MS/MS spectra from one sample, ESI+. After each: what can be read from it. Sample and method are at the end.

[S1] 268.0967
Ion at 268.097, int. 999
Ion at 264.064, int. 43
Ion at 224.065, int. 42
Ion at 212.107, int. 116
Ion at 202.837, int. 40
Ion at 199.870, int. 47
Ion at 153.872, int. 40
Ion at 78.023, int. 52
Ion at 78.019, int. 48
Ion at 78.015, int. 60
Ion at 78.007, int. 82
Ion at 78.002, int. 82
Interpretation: Peaks explained: 212.107 C14H14NO+, 78.019 CH4NO3+. Tentative composition C16H14NO3+. Retention 688 s.

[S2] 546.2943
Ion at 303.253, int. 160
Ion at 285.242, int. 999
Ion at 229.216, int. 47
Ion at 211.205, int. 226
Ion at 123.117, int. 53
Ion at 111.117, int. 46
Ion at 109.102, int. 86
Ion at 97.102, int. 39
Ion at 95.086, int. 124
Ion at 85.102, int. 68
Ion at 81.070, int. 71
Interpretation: Fragments: 285.242 C17H33O3+, 211.205 C14H27O+. Tentatively the lipid SQMG 14:0 (C23H44O11S, [M+NH4]+). Retention 702 s.

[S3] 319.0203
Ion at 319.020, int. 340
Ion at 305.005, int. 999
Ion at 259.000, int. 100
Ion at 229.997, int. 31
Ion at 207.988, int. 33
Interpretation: Likely formula C14H10N2O3S2 ([M+H]+, ion C14H11N2O3S2+). Retention 707 s.

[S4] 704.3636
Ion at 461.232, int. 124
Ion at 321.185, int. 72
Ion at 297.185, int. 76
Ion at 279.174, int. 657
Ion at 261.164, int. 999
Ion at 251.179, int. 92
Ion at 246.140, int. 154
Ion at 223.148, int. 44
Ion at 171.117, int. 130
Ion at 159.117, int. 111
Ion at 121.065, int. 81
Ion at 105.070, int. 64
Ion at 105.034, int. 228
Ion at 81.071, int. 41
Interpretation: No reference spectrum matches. Ranked ion formulas (unconfirmed): C37H54NO12+ (92% of fragment height). Low-mass fragments fit 171.117 C13H15+, 159.117 C12H15+, 105.070 C8H9+. Retention 713 s.

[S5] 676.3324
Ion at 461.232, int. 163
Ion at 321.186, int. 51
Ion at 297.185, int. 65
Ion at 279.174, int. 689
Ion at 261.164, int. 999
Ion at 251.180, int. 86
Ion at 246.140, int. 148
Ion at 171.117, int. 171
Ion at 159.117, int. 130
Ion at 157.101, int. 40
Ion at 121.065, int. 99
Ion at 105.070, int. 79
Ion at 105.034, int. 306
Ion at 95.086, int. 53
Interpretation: Fragments: 279.174 C20H23O+, 261.164 C20H21+, 171.117 C13H15+, 105.034 C7H5O+. Likely formula C35H46O12 ([M+NH4]+, ion C35H50NO12+). Retention 714 s.

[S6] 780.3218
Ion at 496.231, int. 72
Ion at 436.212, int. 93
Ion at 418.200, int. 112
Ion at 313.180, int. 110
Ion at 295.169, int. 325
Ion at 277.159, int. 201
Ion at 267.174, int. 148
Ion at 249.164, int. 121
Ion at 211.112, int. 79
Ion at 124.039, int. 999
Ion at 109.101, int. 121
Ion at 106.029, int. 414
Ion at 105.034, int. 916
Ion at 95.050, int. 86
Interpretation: [M+H]+ of C41H49NO14; a weak lead is Jatrophane 5, C=C1C(OC(C)=O)C(O)C(OC(=O)c2cccnc2)C(C)(C)C=CC(C)C(OC(C)=O)C2(O)CC(C)(OC(C)=O)C(OC(=O)c3ccccc3)C2C1OC(C)=O or something close to it. Retention 714 s.
Structure candidates for C41H49NO14 [M+H]+, most likely first: 0.32 Jatrophane 5, C=C1C(OC(C)=O)C(O)C(OC(=O)c2cccnc2)C(C)(C)C=CC(C)C(OC(C)=O)C2(O)CC(C)(OC(C)=O)C(OC(=O)c3ccccc3)C2C1OC(C)=O; 0.68 other

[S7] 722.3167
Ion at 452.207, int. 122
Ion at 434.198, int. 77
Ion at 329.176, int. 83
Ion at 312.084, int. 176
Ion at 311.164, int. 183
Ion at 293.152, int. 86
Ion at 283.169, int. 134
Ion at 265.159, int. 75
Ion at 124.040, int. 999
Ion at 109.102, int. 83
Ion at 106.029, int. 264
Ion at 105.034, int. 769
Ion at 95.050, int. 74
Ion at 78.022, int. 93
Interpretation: Likely formula C39H47NO12 ([M+H]+, ion C39H48NO12+). Retention 718 s.

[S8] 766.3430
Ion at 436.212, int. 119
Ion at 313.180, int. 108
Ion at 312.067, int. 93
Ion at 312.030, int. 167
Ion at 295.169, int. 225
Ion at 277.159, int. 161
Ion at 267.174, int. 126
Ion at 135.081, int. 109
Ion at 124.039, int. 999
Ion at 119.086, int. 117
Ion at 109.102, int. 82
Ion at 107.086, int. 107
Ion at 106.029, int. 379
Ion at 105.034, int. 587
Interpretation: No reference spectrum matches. No formula scored well. Low-mass fragments fit 135.081 C9H11O+, 119.086 C9H11+, 109.102 C8H13+, 107.086 C8H11+. Retention 720 s.

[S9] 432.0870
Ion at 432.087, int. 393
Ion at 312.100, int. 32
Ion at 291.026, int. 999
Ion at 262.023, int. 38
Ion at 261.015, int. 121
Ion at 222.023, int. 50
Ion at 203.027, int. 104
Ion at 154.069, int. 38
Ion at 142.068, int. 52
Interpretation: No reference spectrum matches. Ranked ion formulas (unconfirmed): C19H18N3O7S+ (97% of fragment height). Retention 723 s.

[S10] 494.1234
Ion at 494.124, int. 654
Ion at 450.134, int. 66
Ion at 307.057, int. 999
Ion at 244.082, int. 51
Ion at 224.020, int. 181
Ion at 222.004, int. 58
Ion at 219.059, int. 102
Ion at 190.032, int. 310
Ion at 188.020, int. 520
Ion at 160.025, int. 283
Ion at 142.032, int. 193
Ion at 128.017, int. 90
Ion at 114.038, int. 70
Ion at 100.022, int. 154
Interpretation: Fragments: 307.057 C14H15N2O2S2+, 224.020 C10H10NOS2+, 190.032 C10H8NOS+, 188.020 C7H10NOS2+, 160.025 C6H10NS2+, 142.032 C6H8NOS+. Likely formula C22H27N3O4S3 ([M+H]+, ion C22H28N3O4S3+). Retention 726 s.
Structure candidates for C22H27N3O4S3 [M+H]+, most likely first: 0.07 CC1(C(=O)O)CSC(C(C)(C)C(O)C2CSC(C3CSC(c4ccccc4C=O)=N3)N2)=N1 (in silico); 0.03 CN1C(C(=O)C(C)(C)C2=NC(C)(C(=O)O)CS2)CSC1C1CSC(c2ccccc2O)=N1 (in silico); 0.90 other

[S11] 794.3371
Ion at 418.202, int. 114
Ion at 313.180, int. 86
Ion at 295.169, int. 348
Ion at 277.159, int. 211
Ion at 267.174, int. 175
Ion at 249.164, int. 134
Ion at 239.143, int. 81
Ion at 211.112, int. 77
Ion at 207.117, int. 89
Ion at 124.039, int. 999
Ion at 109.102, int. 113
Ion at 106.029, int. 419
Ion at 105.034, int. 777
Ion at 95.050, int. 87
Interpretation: Fragments: 295.169 C20H23O2+, 277.159 C20H21O+, 249.164 C19H21+, 124.039 C6H6NO2+, 106.029 C6H4NO+, 105.034 C7H5O+. Likely formula C42H51NO14 ([M+H]+, ion C42H52NO14+). Retention 727 s.

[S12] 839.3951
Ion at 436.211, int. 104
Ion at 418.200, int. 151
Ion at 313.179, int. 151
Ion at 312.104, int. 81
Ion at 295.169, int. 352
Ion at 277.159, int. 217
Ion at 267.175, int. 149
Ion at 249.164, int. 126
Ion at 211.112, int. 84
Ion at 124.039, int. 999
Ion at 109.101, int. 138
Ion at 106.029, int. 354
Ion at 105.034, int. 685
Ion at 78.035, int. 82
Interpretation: Tentative composition C44H59N2O14+. Retention 727 s.

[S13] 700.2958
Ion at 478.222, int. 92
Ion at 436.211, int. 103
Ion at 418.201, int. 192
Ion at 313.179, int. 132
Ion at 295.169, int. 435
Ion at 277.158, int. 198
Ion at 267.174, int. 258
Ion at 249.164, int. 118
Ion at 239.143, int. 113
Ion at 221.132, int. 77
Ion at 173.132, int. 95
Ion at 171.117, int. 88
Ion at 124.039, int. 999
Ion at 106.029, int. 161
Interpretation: Fragment formulas: 295.169 C20H23O2+, 277.158 C20H21O+, 267.174 C19H23O+, 124.039 C6H6NO2+. [M+H]+ of C36H45NO13; a weak lead is Jatrophane 1, C=C1C(OC(C)=O)CC(OC(=O)c2cccnc2)C(C)(C)C=CC(C)C(=O)C2(OC(C)=O)CC(C)(OC(C)=O)C(OC(C)=O)C2C1OC(C)=O or something close to it. Retention 728 s.

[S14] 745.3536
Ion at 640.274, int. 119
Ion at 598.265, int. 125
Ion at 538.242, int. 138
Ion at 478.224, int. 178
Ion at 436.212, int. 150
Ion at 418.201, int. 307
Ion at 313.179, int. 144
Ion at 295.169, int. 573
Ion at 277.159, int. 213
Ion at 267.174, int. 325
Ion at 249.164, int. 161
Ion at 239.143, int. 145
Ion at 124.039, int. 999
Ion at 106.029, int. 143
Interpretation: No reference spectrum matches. Ranked ion formulas (unconfirmed): C38H53N2O13+ (96% of fragment height). Retention 728 s.

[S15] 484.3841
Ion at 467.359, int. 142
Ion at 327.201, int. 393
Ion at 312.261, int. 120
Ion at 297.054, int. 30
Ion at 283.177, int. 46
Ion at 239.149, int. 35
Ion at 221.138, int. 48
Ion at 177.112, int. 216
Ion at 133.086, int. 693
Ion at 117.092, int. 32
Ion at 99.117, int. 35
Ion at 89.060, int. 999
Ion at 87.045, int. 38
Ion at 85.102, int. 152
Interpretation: [M+NH4]+ of C24H50O8; a weak lead is CCCCCCCCCCOCCOCCOCCOCCOCCOCCOCCO or something close to it. Likely class: Organooxygen compounds. Retention 730 s.
Structure candidates for C24H50O8 [M+NH4]+, most likely first: 0.64 CCCCCCCCCCOCCOCCOCCOCCOCCOCCOCCO; 0.36 other

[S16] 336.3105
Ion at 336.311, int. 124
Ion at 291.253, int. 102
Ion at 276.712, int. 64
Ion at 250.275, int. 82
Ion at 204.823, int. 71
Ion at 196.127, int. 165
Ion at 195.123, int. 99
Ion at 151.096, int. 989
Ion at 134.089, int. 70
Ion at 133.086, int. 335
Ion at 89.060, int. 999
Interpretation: Peaks explained: 291.253 C16H35O4+, 151.096 C6H15O4+. Likely Triethylene Glycol Monododecyl Ether, CCCCCCCCCCCCOCCOCCOCCO or a close isomer (C18H38O4, [M+NH4]+). Likely class: Organooxygen compounds. Retention 732 s.
Structure candidates for C18H38O4 [M+NH4]+, most likely first: 0.75 Triethylene Glycol Monododecyl Ether, CCCCCCCCCCCCOCCOCCOCCO; 0.05 2-[2-(2-dodecan-2-yloxyethoxy)ethoxy]ethanol, CCCCCCCCCCC(C)OCCOCCOCCO; 0.04 2-[2-(2-dodecan-3-yloxyethoxy)ethoxy]ethanol, CCCCCCCCCC(CC)OCCOCCOCCO; 0.16 other

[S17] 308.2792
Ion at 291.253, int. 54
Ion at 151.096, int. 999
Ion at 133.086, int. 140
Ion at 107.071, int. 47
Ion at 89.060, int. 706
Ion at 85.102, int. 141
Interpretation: Assigned ions: 291.253 C16H35O4+, 151.096 C6H15O4+, 107.071 C4H11O3+, 85.102 C6H13+. [M+NH4]+ of C16H34O4; a weak lead is 2-[2-(2-decoxyethoxy)ethoxy]ethanol, CCCCCCCCCCOCCOCCOCCO or something close to it. Likely class: Organooxygen compounds. Retention 732 s.
Structure candidates for C16H34O4 [M+NH4]+, most likely first: 0.56 2-[2-(2-decoxyethoxy)ethoxy]ethanol, CCCCCCCCCCOCCOCCOCCO; 0.11 2-[2-[2-(8-methylnonoxy)ethoxy]ethoxy]ethanol, CC(C)CCCCCCCOCCOCCOCCO; 0.33 other

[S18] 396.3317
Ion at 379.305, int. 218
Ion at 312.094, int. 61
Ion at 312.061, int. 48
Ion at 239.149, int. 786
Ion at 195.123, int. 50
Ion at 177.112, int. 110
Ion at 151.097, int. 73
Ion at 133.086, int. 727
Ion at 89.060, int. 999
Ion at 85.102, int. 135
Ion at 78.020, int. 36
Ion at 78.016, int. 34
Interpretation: [M+NH4]+ of C20H42O6; a weak lead is 2-[2-[2-[2-(2-decoxyethoxy)ethoxy]ethoxy]ethoxy]ethanol, CCCCCCCCCCOCCOCCOCCOCCOCCO or something close to it. Likely class: Organooxygen compounds. Retention 732 s.
Structure candidates for C20H42O6 [M+NH4]+, most likely first: 0.57 2-[2-[2-[2-(2-decoxyethoxy)ethoxy]ethoxy]ethoxy]ethanol, CCCCCCCCCCOCCOCCOCCOCCOCCO; 0.06 CCCCC(C)CCCCOCCOCCOCCOCCOCCO; 0.04 CCCCCC(CCC)COCCOCCOCCOCCOCCO; 0.33 other

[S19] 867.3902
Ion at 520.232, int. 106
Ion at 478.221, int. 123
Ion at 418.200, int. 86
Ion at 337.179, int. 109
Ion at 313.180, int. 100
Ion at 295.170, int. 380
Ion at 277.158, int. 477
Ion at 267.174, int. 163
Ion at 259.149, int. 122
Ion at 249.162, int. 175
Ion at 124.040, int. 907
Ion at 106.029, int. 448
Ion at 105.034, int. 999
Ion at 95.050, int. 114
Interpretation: Tentative composition C45H59N2O15+. Retention 733 s.

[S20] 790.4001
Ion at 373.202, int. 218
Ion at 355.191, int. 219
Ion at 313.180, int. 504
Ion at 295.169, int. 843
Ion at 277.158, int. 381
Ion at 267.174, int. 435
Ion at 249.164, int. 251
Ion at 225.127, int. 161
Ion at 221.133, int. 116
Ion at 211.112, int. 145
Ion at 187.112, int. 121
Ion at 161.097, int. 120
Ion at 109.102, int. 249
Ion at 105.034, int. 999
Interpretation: Main product ions: 313.180 C20H25O3+, 295.169 C20H23O2+, 277.158 C20H21O+, 267.174 C19H23O+, 249.164 C19H21+, 105.034 C7H5O+. Tentative composition C41H60NO14+. Retention 735 s.
Structure candidates for C41H56O14 [M+NH4]+, most likely first: 0.15 C=C1C(OC(C)=O)C(OC(C)=O)C(OC(C)=O)C(C)(C)C=CC(C)C(OC(=O)c2ccccc2)C2(O)CC(C)(OC(C)=O)C(OC(C)=O)C2C1OCC(C)C; 0.14 C=C1C(OC(=O)c2ccccc2)C(OC(C)=O)C(OC(C)=O)C(C)(C)C=CC(C)C(OC(C)=O)C2(O)CC(C)(OC(C)=O)C(OC(C)=O)C2C1OCC(C)C; 0.71 other

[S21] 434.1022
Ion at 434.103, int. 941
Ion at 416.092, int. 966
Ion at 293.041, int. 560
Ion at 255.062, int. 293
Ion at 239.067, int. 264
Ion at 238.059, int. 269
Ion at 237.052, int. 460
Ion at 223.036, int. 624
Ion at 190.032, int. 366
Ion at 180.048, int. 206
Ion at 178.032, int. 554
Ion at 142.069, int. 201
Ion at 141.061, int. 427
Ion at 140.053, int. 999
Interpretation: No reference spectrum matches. Ranked ion formulas (unconfirmed): C19H20N3O7S+ (100% of fragment height). The first would be C19H19N3O7S as [M+H]+. Mass differences fit H2O to 416.092. Retention 735 s.

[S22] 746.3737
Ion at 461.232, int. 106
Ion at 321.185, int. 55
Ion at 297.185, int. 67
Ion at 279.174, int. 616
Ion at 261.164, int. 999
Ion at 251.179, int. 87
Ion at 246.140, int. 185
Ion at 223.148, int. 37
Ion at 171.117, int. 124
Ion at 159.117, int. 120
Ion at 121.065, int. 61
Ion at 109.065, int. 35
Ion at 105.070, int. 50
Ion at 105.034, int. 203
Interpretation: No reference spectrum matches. Ranked ion formulas (unconfirmed): C39H56NO13+ (100% of fragment height). Low-mass fragments fit 171.117 C13H15+, 159.117 C12H15+. Retention 737 s.

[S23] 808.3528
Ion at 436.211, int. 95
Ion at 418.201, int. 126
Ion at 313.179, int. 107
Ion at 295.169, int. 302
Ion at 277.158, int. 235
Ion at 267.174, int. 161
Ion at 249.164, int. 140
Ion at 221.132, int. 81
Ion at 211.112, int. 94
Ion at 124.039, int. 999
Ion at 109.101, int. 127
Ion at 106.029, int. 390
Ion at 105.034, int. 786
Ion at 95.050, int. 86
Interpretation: [M+H]+ of C43H53NO14; a weak lead is Jatrophane 3, C=C1C(OC(=O)C(C)C)C(O)C(OC(=O)c2cccnc2)C(C)(C)C=CC(C)C(OC(C)=O)C2(O)CC(C)(OC(C)=O)C(OC(=O)c3ccccc3)C2C1OC(C)=O or something close to it. Likely class: Prenol lipids. Retention 738 s.
Structure candidates for C43H53NO14 [M+H]+, most likely first: 0.13 Jatrophane 3, C=C1C(OC(=O)C(C)C)C(O)C(OC(=O)c2cccnc2)C(C)(C)C=CC(C)C(OC(C)=O)C2(O)CC(C)(OC(C)=O)C(OC(=O)c3ccccc3)C2C1OC(C)=O; 0.87 other

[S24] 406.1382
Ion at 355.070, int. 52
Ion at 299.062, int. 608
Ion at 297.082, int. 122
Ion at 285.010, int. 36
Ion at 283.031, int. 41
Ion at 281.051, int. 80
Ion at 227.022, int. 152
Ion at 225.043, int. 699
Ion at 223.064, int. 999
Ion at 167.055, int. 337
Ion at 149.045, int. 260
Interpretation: Reads as siloxane background ion. Retention 745 s.

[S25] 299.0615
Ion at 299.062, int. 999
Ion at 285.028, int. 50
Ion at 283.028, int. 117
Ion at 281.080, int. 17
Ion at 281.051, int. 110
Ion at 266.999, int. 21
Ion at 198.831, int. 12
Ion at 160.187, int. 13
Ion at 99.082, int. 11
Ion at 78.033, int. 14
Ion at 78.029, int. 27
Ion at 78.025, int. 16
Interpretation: Reads as metal adduct ion. Retention 745 s.

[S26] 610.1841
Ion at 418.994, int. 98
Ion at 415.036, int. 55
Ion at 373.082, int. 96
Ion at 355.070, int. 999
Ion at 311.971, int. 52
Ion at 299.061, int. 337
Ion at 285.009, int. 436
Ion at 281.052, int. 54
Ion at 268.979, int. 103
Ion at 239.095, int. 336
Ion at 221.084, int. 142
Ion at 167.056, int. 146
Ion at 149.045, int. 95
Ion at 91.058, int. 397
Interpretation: Reads as siloxane background ion. Retention 756 s.

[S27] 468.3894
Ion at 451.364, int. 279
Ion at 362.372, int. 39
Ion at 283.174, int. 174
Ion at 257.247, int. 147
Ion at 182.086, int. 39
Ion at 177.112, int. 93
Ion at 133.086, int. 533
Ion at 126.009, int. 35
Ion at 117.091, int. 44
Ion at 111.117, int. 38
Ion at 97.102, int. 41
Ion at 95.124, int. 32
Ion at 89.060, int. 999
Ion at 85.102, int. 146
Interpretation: Main product ions: 451.364 C24H51O7+, 257.247 C16H33O2+. Likely formula C24H50O7 ([M+NH4]+, ion C24H54NO7+). Likely class: Organooxygen compounds. Retention 766 s.
Structure candidates for C24H50O7 [M+NH4]+, most likely first: 0.38 Hexaethylene glycol monododecyl ether, CCCCCCCCCCCCOCCOCCOCCOCCOCCOCCO; 0.05 CCCCCCCCCCC(C)OCCOCCOCCOCCOCCOCCO (in silico); 0.57 other

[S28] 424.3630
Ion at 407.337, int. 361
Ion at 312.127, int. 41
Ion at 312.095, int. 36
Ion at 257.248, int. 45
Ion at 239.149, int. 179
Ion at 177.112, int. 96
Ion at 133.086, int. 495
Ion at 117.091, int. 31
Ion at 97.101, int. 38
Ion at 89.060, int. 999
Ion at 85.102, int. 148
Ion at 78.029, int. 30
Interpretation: Likely Laureth-5, CCCCCCCCCCCCOCCOCCOCCOCCOCCO or a close isomer (C22H46O6, [M+NH4]+). Likely class: Organooxygen compounds. Retention 766 s.
Structure candidates for C22H46O6 [M+NH4]+, most likely first: 0.82 Laureth-5, CCCCCCCCCCCCOCCOCCOCCOCCOCCO; 0.18 other

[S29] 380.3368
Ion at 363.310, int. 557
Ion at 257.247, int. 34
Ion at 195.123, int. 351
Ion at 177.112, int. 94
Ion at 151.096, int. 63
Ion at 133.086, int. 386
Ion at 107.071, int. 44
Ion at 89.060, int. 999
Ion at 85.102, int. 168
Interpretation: Likely 3,6,9,12-Tetraoxatetracosan-1-ol, CCCCCCCCCCCCOCCOCCOCCOCCO or a close isomer (C20H42O5, [M+NH4]+). Likely class: Organooxygen compounds. Retention 766 s.
Structure candidates for C20H42O5 [M+NH4]+, most likely first: 0.83 3,6,9,12-Tetraoxatetracosan-1-ol, CCCCCCCCCCCCOCCOCCOCCOCCO; 0.06 2-[2-[2-[2-(3-methylundecoxy)ethoxy]ethoxy]ethoxy]ethanol, CCCCCCCCC(C)CCOCCOCCOCCOCCO; 0.11 other

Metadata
Instrument: Q Exactive
Preparation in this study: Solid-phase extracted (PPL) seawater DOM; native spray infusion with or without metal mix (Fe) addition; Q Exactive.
Method: native electrospray, Q Exactive
Run type: standard
Treatment: metal mix added
Study: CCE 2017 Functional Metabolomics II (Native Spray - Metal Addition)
